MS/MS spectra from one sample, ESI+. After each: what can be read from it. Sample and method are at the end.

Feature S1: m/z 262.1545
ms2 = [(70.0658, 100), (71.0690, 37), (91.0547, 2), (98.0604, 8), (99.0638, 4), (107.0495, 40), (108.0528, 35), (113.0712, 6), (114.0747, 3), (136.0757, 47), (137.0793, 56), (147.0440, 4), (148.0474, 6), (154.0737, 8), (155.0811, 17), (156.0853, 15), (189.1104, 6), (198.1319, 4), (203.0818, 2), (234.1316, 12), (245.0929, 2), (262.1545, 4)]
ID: By mass alone: 136.0757 C8H10NO+, 113.0712 C5H9N2O+, 107.0495 C7H7O+, 98.0604 C5H8NO+. Observed at 1.1 min.

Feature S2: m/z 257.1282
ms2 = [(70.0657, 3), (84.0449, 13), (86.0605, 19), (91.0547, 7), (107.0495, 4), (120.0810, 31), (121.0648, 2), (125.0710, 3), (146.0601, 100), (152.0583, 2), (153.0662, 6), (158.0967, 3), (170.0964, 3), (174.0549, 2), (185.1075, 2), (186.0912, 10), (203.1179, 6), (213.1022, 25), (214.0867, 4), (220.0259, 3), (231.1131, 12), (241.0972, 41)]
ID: Candidate ion formulas, none certain: C15H17N2O2+ (score 0.54, explains 97%). Top candidate: [M+H]+ of C15H16N2O2. Under C15H17N2O2+: assigned ions: 241.0972 C14H13N2O2+, 231.1131 C13H15N2O2+, 214.0867 C13H12NO2+, 213.1022 C13H13N2O+, 203.1179 C12H15N2O+, 186.0912 C12H12NO+, 153.0662 C7H9N2O2+, 146.0601 C9H8NO+, 120.0810 C8H10N+, 91.0547 C7H7+, 86.0605 C4H8NO+, 84.0449 C4H6NO+. Observed at 1.4 min.

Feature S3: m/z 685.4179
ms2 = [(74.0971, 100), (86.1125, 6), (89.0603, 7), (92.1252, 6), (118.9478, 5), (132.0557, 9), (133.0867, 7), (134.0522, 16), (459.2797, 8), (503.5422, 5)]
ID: By mass alone: 132.0557 C7H6N3+, 89.0603 C4H9O2+. Observed at 1.5 min.

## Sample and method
Sample origin: Bacillus subtilis
Treatment: untreated control
Dataset: ChemProp2-Xenobiotic Metabolism
Repository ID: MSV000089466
